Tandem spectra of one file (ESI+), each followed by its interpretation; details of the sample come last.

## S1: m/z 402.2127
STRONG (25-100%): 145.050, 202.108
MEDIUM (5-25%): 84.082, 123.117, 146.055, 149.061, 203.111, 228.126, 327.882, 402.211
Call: Small ions: 145.050 C6H9O4+, 123.117 C9H15+. Tentative formulas, best first: C19H32NO8+, score 0.23. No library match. Retention time: 140 s.

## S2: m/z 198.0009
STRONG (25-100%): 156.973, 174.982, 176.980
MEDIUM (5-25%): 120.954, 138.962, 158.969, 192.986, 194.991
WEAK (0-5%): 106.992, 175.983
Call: Reads as inorganic or metal-containing ion. Retention time: 142 s.

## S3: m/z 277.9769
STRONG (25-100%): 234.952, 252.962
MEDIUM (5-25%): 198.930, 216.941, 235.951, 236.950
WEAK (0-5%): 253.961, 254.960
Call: Reads as inorganic or metal-containing ion. Retention time: 153 s.

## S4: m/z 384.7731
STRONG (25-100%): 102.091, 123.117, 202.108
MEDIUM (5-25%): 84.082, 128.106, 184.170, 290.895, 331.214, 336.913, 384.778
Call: Small ions: 123.117 C9H15+, 102.091 C5H12NO+. No confident formula. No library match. Retention time: 163 s.

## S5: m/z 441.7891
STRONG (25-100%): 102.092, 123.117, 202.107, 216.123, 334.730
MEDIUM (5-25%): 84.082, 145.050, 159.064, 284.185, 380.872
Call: Small ions: 145.050 C6H9O4+, 123.117 C9H15+, 102.092 C5H12NO+. No confident formula. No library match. Retention time: 185 s.

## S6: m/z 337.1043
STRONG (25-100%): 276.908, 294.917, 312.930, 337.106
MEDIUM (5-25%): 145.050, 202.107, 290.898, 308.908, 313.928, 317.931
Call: Small ions: 145.050 C6H9O4+. No confident formula. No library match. Retention time: 191 s.

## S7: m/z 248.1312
STRONG (25-100%): 159.084 [C8H15OS+ (loss of C3H7NO2)]
MEDIUM (5-25%): 89.004, 97.101 [C7H13+], 104.996, 109.101 [C8H13+], 127.113, 160.086, 184.970, 200.948, 215.023
Call: The ion is C11H22NO3S+. Likely class: Carboxylic acids and derivatives. A better scan would help confirm this. Retention time: 199 s.

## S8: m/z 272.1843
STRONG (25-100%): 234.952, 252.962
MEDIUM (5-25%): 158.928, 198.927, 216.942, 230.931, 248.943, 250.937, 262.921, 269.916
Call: Reads as inorganic or metal-containing ion. Retention time: 209 s.

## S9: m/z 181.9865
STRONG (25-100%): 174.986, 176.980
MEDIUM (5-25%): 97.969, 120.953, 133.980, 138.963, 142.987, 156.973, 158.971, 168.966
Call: Reads as inorganic or metal-containing ion. Retention time: 210 s.

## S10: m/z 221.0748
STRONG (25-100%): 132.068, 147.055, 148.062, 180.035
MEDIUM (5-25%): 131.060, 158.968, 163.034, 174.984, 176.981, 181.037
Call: Small ions: 148.062 C6H6N5+, 131.060 C8H7N2+. No confident formula. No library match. Retention time: 224 s.

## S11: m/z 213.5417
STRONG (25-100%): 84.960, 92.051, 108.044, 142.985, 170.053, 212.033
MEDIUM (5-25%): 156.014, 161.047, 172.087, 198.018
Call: No confident formula. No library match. Retention time: 229 s.

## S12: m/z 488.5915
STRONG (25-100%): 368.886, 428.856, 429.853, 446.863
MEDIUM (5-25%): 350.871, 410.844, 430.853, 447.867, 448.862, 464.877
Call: Reads as inorganic or metal-containing ion. Retention time: 237 s.

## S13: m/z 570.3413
STRONG (25-100%): 104.107 [C5H14NO+], 184.073
MEDIUM (5-25%): 412.210 [C17H35NO8P+], 452.241 [C20H39NO8P+], 534.325, 552.326, 570.342 [C26H53NO10P+ (precursor)]
WEAK (0-5%): 86.096 [C5H12N+], 185.076, 535.316
Call: Tentatively the lipid LPC 18:1;O3 (C26H52NO10P, [M+H]+). Retention time: 240 s.

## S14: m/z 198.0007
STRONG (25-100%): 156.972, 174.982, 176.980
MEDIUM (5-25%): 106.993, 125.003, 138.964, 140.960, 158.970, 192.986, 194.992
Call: Reads as inorganic or metal-containing ion. Retention time: 245 s.

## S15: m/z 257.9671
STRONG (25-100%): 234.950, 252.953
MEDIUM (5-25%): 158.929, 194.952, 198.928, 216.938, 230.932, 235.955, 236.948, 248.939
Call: Reads as inorganic or metal-containing ion. Retention time: 288 s.

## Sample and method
Sample origin: Mus musculus
Acquired on: impact
Preparation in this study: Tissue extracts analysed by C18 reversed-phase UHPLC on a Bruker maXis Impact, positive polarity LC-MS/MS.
Method: C18 RP-UHPLC positive maXis Impact
Treatment: GBS colonization
Material: uterus
